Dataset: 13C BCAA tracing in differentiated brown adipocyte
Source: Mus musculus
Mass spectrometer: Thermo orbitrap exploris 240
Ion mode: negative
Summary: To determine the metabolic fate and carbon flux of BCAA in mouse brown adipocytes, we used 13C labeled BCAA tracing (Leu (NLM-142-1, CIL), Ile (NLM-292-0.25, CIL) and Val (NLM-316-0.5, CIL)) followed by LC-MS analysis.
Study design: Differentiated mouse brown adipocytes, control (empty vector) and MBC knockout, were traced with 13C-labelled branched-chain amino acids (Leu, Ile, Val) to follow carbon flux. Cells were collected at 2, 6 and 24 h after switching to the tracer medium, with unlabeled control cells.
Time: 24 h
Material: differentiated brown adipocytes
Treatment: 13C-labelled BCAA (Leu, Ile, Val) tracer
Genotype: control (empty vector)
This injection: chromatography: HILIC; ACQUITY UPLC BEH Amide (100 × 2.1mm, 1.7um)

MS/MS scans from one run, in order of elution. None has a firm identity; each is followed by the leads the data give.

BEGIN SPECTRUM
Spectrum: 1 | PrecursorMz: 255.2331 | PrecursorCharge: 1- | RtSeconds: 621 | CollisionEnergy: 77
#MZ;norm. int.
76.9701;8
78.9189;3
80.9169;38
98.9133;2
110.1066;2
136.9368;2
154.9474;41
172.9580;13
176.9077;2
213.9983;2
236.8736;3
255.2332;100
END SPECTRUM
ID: Composition C16H31O2-; not identified further.

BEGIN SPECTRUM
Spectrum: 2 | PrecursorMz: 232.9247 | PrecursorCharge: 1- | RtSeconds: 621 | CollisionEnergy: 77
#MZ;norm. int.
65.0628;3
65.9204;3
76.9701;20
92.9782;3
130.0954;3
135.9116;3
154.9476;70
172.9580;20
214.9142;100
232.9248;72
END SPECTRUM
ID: Reads as inorganic or metal-containing ion. Estimated probability 0.80. The spectrum may be mixed.

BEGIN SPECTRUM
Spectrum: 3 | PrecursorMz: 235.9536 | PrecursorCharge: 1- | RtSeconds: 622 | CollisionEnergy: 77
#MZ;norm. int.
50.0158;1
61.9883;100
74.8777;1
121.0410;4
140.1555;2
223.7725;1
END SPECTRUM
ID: Candidate ion formulas, none certain: C5H3ClN3O4S- (score 0.18, explains 67%).

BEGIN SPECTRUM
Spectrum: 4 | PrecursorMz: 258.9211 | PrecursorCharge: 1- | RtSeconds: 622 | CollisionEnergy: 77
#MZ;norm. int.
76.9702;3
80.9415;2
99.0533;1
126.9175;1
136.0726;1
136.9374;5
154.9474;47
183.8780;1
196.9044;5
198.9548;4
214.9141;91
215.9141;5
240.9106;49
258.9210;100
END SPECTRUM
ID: Reads as inorganic or metal-containing ion. Estimated probability 0.80.

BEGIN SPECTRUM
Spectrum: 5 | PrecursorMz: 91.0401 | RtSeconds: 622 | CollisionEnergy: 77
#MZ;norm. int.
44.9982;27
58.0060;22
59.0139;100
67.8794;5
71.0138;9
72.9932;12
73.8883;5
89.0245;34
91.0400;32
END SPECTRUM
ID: Tentatively Glycerol, OCC(O)CO (C3H8O3, [M-H]-). Estimated probability 0.67.
Possible structures for C3H8O3 [M-H]- (probability): Glycerol, OCC(O)CO (0.67) | none of these (0.33)
Peak formulas, by exact mass: 44.9982: CHO2- (loss of C2H6O) | 59.0139: C2H3O2- (loss of CH4O) | 91.0400: C3H7O3- (precursor)

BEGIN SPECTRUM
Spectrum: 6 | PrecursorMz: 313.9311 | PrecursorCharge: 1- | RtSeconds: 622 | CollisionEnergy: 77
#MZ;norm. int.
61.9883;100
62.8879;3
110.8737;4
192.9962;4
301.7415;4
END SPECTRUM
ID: Reads as inorganic or metal-containing ion. A better scan would help confirm this. Estimated probability 0.78.

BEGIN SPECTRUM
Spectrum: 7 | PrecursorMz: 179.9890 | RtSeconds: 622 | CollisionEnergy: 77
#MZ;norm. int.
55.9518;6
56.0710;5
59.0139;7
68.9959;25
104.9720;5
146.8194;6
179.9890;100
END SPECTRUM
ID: Ion formula probably C3F6NO-. A better scan would help confirm this.

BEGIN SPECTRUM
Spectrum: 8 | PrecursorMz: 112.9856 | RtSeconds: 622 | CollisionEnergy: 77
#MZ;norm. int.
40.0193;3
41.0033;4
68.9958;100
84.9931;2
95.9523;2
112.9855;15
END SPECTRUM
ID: [M-H]- of C2HF3O2, probably Trifluoroacetic acid, O=C(O)C(F)(F)F. Likely class: Carboxylic acids and derivatives. A better scan would help confirm this. Estimated probability 0.78.
Possible structures for C2HF3O2 [M-H]- (probability): Trifluoroacetic acid, O=C(O)C(F)(F)F (0.78) | none of these (0.22)
Peak formulas, by exact mass: 68.9958: CF3- (loss of CO2) | 112.9855: C2F3O2- (precursor)

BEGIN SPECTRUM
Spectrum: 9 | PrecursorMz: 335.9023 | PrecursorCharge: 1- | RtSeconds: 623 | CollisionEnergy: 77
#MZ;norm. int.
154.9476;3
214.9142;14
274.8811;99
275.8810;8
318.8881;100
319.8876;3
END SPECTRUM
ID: Reads as inorganic or metal-containing ion. Estimated probability 0.80.

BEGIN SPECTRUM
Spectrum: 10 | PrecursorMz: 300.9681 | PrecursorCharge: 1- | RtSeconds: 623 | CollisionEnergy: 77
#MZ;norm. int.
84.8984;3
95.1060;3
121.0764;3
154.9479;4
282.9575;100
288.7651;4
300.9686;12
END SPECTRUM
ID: Reads as inorganic or metal-containing ion. Estimated probability 0.65.

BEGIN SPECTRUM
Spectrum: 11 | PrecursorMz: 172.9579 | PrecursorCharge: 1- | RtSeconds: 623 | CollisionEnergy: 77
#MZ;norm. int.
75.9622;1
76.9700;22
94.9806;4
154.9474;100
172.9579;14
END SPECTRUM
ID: Reads as inorganic or metal-containing ion. Estimated probability 0.80.

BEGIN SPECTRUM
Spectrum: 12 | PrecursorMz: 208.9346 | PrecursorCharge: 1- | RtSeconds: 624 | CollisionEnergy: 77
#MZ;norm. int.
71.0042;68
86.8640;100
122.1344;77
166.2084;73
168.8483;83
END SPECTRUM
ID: Reads as inorganic or metal-containing ion. A better scan would help confirm this. Estimated probability 0.78.

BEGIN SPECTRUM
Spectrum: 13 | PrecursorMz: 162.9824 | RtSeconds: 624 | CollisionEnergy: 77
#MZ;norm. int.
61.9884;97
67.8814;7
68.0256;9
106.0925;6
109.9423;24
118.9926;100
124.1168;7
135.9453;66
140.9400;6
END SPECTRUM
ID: Ion formula probably C3F5O2-. A better scan would help confirm this. Some main peaks are unassigned, so the spectrum may be mixed. The spectrum may be mixed.

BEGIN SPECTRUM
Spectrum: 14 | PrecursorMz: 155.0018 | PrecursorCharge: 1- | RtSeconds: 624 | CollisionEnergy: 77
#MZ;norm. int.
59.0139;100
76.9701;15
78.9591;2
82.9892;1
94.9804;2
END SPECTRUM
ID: Ion formula probably C3H7O5S-. The call may need more than this one scan. Estimated probability 0.84.
Possible structures for C3H8O5S [M-H]- (probability): LLQ, O=S(=O)(O)CC(O)CO (0.45) | 2,2-dihydroxypropane-1-sulfonic acid, CC(O)(O)CS(=O)(=O)O (0.03) | none of these (0.52)
Peak formulas, by exact mass: 59.0139: C2H3O2- (loss of CH4O3S) | 76.9701: CHO2S- (loss of C2H6O3)

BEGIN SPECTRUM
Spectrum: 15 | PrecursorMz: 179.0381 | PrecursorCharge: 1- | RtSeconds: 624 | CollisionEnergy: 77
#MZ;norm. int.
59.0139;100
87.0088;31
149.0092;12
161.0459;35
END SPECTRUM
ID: Ion formula probably C6H11O4S-. Estimated probability 0.52.
Peak formulas, by exact mass: 59.0139: C2H3O2- | 87.0088: C3H3O3- (loss of C3H8OS)

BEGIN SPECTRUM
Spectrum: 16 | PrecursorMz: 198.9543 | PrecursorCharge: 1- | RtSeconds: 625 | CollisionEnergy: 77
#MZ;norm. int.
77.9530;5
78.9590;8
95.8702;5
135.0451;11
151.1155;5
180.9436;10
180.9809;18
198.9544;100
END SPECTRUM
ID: Reads as inorganic or metal-containing ion. Estimated probability 0.65.

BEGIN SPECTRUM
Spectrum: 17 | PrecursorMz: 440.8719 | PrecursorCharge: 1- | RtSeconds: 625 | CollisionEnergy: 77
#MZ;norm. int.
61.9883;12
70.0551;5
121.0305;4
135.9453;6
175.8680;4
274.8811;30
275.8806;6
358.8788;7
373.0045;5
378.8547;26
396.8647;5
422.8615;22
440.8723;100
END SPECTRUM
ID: Reads as inorganic or metal-containing ion. Estimated probability 0.80.

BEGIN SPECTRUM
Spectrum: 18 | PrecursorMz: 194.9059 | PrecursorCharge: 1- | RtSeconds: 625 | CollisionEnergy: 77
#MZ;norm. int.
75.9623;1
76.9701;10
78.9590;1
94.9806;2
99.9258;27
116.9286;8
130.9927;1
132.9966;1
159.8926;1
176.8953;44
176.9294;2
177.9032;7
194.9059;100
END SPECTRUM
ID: Reads as inorganic or metal-containing ion. Estimated probability 0.80.

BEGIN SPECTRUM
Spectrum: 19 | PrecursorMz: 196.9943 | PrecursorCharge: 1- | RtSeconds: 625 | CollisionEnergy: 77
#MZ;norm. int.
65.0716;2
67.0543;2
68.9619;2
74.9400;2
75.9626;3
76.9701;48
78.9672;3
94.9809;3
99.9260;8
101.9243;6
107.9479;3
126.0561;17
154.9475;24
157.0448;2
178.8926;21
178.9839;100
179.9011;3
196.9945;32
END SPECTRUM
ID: Reads as inorganic or metal-containing ion. Estimated probability 0.80.
